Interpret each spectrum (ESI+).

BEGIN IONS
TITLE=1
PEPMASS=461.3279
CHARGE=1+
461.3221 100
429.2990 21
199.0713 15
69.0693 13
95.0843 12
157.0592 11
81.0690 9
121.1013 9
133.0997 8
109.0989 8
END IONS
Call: Losses from the precursor: CH4O to 429.2990. Small ions: 121.1013 C9H13+, 81.0690 C6H9+, 69.0693 C5H9+. No formula scored well. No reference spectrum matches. tR 2893 s.

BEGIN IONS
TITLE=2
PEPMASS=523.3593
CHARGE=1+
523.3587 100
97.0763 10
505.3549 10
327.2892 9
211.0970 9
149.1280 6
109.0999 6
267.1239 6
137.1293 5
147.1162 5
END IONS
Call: Small ions: 147.1162 C11H15+, 97.0763 C5H9N2+. No formula scored well. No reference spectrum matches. tR 2892 s.

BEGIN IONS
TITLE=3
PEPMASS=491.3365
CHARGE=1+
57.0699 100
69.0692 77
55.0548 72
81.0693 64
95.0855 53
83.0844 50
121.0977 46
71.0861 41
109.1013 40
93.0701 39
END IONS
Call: Small ions: 109.1013 C8H13+, 95.0855 C7H11+, 93.0701 C7H9+, 83.0844 C6H11+, 81.0693 C6H9+, 71.0861 C5H11+, 69.0692 C5H9+, 57.0699 C4H9+, 55.0548 C4H7+. No formula scored well. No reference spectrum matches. tR 2888 s.

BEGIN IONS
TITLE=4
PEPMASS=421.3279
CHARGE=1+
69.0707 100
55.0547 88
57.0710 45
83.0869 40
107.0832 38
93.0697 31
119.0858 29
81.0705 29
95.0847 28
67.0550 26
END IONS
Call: C26H45O4+; most likely C26H44O4 as [M+H]+. No structure assigned. tR 2890 s.
Peak assignments: 119.0858 = C9H11+; 95.0847 = C7H11+; 93.0697 = C7H9+; 81.0705 = C6H9+; 69.0707 = C5H9+; 67.0550 = C5H7+; 55.0547 = C4H7+

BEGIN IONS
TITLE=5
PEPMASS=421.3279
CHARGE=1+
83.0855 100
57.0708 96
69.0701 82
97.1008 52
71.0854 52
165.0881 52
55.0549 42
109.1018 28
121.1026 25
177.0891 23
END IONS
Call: C26H45O4+; most likely C26H44O4 as [M+H]+. No structure assigned. A better scan would help confirm this. tR 2889 s.
Peak assignments: 177.0891 = C11H13O2+; 109.1018 = C8H13+; 97.1008 = C7H13+; 83.0855 = C6H11+; 71.0854 = C5H11+; 69.0701 = C5H9+; 57.0708 = C4H9+; 55.0549 = C4H7+

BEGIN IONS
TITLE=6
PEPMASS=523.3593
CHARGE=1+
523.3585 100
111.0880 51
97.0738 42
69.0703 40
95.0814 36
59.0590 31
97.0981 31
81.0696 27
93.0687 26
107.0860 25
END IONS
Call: Small ions: 107.0860 C8H11+, 81.0696 C6H9+, 69.0703 C5H9+, 59.0590 C2H7N2+. No formula scored well. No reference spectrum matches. tR 2893 s.

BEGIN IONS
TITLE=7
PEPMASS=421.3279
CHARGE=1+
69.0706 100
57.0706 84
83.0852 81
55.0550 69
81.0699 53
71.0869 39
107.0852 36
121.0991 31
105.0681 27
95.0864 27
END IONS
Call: C26H45O4+; most likely C26H44O4 as [M+H]+. No structure assigned. tR 2890 s.
Peak assignments: 107.0852 = C8H11+; 105.0681 = C8H9+; 83.0852 = C6H11+; 81.0699 = C6H9+; 69.0706 = C5H9+; 57.0706 = C4H9+; 55.0550 = C4H7+

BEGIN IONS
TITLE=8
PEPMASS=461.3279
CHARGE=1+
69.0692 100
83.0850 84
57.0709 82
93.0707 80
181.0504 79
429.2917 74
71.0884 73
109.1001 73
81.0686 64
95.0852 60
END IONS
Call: Tentative composition C28H45O5+. This spectrum alone may not be enough to confirm it. tR 2894 s.

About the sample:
Organism or sample type: Sarcandra hainanensis
MS platform: 6520B Q-TOF LC/MS
Study design: UPLC-MS/MS profiling of a Sarcandra hainanensis plant extract to discover lindenane sesquiterpenoids. Runs differ only by the precursor m/z range acquired; there is no comparison between experimental groups.
Material: plant extract
Data set: UPLC-MS/MS data of Sarcandra hainanensis extract
